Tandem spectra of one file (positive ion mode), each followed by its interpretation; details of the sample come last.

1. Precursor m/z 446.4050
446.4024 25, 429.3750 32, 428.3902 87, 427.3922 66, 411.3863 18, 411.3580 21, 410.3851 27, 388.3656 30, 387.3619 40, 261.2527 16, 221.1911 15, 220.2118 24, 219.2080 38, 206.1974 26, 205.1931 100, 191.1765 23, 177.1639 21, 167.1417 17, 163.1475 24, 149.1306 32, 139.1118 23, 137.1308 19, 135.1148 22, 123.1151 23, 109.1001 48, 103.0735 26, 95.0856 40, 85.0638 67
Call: Losses from the precursor: NH3 to 429.3750, H2O to 428.3902, 2 H2O to 410.3851. Formula: undetermined. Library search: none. Elutes at 17.5 min.

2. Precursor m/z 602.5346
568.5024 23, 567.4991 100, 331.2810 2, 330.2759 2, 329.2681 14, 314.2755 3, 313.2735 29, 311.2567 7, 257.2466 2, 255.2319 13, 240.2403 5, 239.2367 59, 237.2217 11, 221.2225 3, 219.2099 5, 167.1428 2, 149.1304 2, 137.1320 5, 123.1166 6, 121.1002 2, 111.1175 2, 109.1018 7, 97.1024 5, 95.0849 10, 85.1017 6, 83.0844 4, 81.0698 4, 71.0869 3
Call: Tentative composition C35H72NO6+. Elutes at 18.2 min.
Assigned peaks: 81.0698 = C6H9+; 85.1017 = C6H13+; 95.0849 = C7H11+; 97.1024 = C7H13+; 109.1018 = C8H13+; 123.1166 = C9H15+; 219.2099 = C16H27+; 237.2217 = C16H29O+; 239.2367 = C16H31O+; 255.2319 = C16H31O2+; 311.2567 = C19H35O3+; 313.2735 = C19H37O3+; 329.2681 = C19H37O4+; 567.4991 = C35H67O5+

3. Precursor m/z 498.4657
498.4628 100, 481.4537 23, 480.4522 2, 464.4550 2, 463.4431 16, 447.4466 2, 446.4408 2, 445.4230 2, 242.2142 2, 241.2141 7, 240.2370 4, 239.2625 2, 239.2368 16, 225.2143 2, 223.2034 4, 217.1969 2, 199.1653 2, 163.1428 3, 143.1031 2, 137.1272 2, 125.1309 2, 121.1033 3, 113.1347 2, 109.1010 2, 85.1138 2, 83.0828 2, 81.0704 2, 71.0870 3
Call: Fragments with one fitting formula: 125.1309 C9H17+, 81.0704 C6H9+, 71.0870 C5H11+. Formula: undetermined. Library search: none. Elutes at 18.3 min.

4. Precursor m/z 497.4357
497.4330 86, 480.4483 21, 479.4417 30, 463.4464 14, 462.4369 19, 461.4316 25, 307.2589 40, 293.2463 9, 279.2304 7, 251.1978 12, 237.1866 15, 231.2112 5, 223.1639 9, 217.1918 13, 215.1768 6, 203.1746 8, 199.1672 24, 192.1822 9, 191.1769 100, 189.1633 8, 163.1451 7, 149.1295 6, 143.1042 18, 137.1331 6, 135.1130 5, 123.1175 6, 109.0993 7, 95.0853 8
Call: Losses from the precursor: H2S to 463.4464. Fragments with one fitting formula: 123.1175 C9H15+. Formula: undetermined. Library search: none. Elutes at 17.6 min.

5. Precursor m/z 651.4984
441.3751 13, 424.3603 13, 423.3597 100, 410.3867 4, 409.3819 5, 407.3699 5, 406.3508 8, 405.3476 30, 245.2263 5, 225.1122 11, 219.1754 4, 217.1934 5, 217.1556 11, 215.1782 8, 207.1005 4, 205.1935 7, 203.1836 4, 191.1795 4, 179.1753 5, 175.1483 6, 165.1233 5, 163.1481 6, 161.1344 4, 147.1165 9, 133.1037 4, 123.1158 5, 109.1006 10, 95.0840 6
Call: Ranked ion formulas (unconfirmed): C37H67N2O7+ 0.08. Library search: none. Elutes at 18.5 min.

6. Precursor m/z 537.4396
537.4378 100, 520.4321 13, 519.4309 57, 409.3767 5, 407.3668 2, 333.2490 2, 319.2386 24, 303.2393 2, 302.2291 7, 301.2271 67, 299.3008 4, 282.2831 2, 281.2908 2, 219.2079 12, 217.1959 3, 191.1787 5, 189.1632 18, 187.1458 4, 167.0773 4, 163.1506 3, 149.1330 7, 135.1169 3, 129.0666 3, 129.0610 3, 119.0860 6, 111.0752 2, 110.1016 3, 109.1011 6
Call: Tentative composition C35H57N2O2+. Class: Prenol lipids. Estimated probability 0.56. Elutes at 18.4 min.
Assigned peaks: 109.1011 = C8H13+; 119.0860 = C9H11+; 129.0666 = C5H9N2O2+; 135.1169 = C10H15+; 301.2271 = C19H29N2O+; 409.3767 = C25H49N2O2+; 519.4309 = C35H55N2O+; 537.4378 = precursor

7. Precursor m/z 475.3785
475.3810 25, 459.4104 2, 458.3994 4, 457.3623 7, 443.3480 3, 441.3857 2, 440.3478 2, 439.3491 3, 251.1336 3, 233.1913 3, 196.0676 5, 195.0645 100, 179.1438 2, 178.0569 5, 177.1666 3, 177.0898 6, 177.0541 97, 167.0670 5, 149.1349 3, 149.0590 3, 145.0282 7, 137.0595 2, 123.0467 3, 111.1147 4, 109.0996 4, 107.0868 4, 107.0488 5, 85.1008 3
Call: [M+H]+ of C30H50O4; a weak lead is icosyl (E)-3-(4-hydroxy-3-methoxyphenyl)prop-2-enoate, CCCCCCCCCCCCCCCCCCCCOC(=O)C=Cc1ccc(O)c(OC)c1 or something close to it. Class: Cinnamic acids and derivatives. Estimated probability 0.62. Elutes at 18.0 min.
Candidates for C30H50O4 [M+H]+, with the chance of each: 62% icosyl (E)-3-(4-hydroxy-3-methoxyphenyl)prop-2-enoate, CCCCCCCCCCCCCCCCCCCCOC(=O)C=Cc1ccc(O)c(OC)c1; 38% not listed
Assigned peaks: 107.0488 = C7H7O+; 109.0996 = C8H13+; 145.0282 = C9H5O2+; 177.0541 = C10H9O3+; 177.0898 = C11H13O2+; 195.0645 = C10H11O4+; 457.3623 = C30H49O3+; 475.3810 = precursor

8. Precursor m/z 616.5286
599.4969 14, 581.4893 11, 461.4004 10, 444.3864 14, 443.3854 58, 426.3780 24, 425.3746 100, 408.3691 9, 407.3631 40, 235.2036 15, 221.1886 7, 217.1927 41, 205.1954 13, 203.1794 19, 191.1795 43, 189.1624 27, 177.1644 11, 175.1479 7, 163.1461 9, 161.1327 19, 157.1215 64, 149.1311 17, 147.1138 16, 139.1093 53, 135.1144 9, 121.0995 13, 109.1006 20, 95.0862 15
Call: Losses from the precursor: NH3 to 599.4969, H2O + NH3 to 581.4893. Fragments with one fitting formula: 95.0862 C7H11+. Formula: undetermined. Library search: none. Elutes at 18.4 min.

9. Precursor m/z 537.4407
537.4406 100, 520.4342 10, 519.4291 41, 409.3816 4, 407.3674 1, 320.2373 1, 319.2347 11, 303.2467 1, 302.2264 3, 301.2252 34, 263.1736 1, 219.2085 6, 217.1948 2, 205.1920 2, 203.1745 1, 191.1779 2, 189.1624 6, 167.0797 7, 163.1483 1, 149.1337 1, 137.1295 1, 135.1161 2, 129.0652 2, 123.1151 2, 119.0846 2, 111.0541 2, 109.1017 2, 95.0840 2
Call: Tentative composition C35H57N2O2+. Class: Prenol lipids. Estimated probability 0.56. Elutes at 18.0 min.
Assigned peaks: 95.0840 = C7H11+; 109.1017 = C8H13+; 111.0541 = C5H7N2O+; 119.0846 = C9H11+; 129.0652 = C5H9N2O2+; 167.0797 = C8H11N2O2+; 301.2252 = C19H29N2O+; 319.2347 = C19H31N2O2+; 519.4291 = C35H55N2O+; 537.4406 = precursor

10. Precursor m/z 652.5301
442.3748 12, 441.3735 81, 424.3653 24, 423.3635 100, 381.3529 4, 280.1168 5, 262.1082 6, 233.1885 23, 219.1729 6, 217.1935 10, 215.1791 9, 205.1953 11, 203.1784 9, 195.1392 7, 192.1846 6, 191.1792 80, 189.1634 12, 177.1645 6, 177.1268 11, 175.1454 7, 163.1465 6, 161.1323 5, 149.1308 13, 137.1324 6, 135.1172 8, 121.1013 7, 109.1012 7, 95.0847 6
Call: Tentative composition C42H70NO4+. Estimated probability 0.57. Elutes at 18.0 min.
Assigned peaks: 95.0847 = C7H11+; 109.1012 = C8H13+; 135.1172 = C10H15+; 163.1465 = C12H19+; 177.1268 = C12H17O+; 195.1392 = C12H19O2+; 215.1791 = C16H23+; 219.1729 = C15H23O+; 233.1885 = C16H25O+; 262.1082 = C14H16NO4+; 381.3529 = C28H45+; 423.3635 = C30H47O+; 441.3735 = C30H49O2+

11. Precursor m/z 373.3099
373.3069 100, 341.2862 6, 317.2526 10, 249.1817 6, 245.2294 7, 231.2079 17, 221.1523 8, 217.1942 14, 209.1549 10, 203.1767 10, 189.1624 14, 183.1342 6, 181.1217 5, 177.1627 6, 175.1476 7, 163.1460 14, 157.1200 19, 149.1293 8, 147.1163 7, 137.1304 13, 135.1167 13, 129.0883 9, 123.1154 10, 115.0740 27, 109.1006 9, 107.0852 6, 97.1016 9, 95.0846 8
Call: Tentative composition C25H41O2+. Estimated probability 0.81. Elutes at 17.8 min.
Assigned peaks: 95.0846 = C7H11+; 97.1016 = C7H13+; 107.0852 = C8H11+; 109.1006 = C8H13+; 115.0740 = C6H11O2+; 123.1154 = C9H15+; 135.1167 = C10H15+; 147.1163 = C11H15+; 163.1460 = C12H19+; 175.1476 = C13H19+; 181.1217 = C11H17O2+; 209.1549 = C13H21O2+; 221.1523 = C14H21O2+; 231.2079 = C17H27+; 249.1817 = C16H25O2+; 341.2862 = C24H37O+; 373.3069 = precursor

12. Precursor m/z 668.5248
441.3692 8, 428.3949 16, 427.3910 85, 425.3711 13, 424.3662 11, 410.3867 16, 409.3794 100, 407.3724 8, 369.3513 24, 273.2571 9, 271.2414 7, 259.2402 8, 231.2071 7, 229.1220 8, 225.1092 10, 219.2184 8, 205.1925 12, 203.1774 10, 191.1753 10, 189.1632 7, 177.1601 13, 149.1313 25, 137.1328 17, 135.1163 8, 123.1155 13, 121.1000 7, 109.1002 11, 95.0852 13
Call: Tentative composition C42H70NO5+. Estimated probability 0.77. Elutes at 18.1 min.
Assigned peaks: 95.0852 = C7H11+; 109.1002 = C8H13+; 123.1155 = C9H15+; 135.1163 = C10H15+; 225.1092 = C12H17O4+; 229.1220 = C15H17O2+; 259.2402 = C19H31+; 271.2414 = C20H31+; 273.2571 = C20H33+; 369.3513 = C27H45+; 409.3794 = C30H49+; 427.3910 = C30H51O+; 441.3692 = C30H49O2+

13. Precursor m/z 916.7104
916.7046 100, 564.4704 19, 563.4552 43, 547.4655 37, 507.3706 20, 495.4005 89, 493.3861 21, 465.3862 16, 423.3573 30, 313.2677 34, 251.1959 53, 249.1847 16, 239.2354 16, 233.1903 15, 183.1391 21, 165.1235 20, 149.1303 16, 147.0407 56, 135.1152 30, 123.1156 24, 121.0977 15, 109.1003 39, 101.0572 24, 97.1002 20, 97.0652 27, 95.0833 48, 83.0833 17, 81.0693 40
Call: Fragments with one fitting formula: 97.1002 C7H13+. Formula: undetermined. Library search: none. Elutes at 18.1 min.

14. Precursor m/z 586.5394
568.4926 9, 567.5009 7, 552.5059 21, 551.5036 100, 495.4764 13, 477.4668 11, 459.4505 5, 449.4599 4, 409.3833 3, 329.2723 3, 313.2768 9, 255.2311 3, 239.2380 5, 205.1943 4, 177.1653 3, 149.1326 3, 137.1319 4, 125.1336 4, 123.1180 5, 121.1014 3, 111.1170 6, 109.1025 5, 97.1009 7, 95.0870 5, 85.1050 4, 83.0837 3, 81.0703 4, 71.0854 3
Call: Tentative composition C35H72NO5+. Elutes at 18.2 min.
Assigned peaks: 81.0703 = C6H9+; 95.0870 = C7H11+; 97.1009 = C7H13+; 109.1025 = C8H13+; 111.1170 = C8H15+; 123.1180 = C9H15+; 239.2380 = C16H31O+; 459.4505 = C32H59O+; 477.4668 = C32H61O2+; 495.4764 = C32H63O3+; 551.5036 = C35H67O4+

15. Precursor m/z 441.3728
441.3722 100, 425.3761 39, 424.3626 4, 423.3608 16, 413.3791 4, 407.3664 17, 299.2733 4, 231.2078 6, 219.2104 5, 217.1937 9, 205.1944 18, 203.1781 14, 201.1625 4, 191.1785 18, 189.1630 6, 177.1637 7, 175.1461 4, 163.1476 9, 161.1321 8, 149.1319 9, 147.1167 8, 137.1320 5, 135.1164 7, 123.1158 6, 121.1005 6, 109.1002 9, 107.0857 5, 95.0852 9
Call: Ion formula C30H49O2+; adduct and structure open. Estimated probability 1.00. Elutes at 17.9 min.
Assigned peaks: 95.0852 = C7H11+; 107.0857 = C8H11+; 109.1002 = C8H13+; 123.1158 = C9H15+; 135.1164 = C10H15+; 147.1167 = C11H15+; 163.1476 = C12H19+; 175.1461 = C13H19+; 201.1625 = C15H21+; 219.2104 = C16H27+; 231.2078 = C17H27+; 299.2733 = C22H35+; 413.3791 = C29H49O+; 423.3608 = C30H47O+; 441.3722 = precursor

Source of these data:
Source: Euphorbia platyclada
Acquired on: Maxis II q-TOF
Preparation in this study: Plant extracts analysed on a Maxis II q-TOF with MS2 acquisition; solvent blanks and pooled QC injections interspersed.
Title: Various plant parts
